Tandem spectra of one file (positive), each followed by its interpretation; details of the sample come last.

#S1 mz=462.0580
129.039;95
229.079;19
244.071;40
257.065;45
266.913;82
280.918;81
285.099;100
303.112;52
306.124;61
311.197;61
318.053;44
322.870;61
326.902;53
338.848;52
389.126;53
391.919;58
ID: Formula candidates: C19H26BrKN3OS+ 0.40. RT = 220 s

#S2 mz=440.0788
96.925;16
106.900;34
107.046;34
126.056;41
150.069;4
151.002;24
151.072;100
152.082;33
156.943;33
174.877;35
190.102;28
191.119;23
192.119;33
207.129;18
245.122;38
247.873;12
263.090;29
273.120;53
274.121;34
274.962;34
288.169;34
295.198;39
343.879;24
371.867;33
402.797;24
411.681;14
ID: Formula candidates: C17H24ClKN3O4S+ 0.86; C14H22N3O9S2+ 0.08. The first would be C17H24ClN3O4S as [M+K]+. Assuming C17H24ClKN3O4S+: fragment formulas: 288.169 C16H22N3O2+, 274.962 C10H5ClKN2O3+, 245.122 C12H21O3S+, 152.082 C7H10N3O+, 151.072 C4H11N2O4+, 126.056 C6H8NO2+, 107.046 C2H7N2O3+. RT = 224 s

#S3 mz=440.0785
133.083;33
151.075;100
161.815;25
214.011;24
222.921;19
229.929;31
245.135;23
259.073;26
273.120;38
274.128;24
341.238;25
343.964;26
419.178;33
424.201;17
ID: Formula candidates: C14H22N3O9S2+ 0.14. RT = 213 s

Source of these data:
Mass spectrometer: maXis
Method: Bruker maXis qTOF, positive ESI, C18 reversed phase LC-MS/MS
Run type: standard
Material: natural product library compound MLS001158477
Study: NIH Natural Products Library
Repository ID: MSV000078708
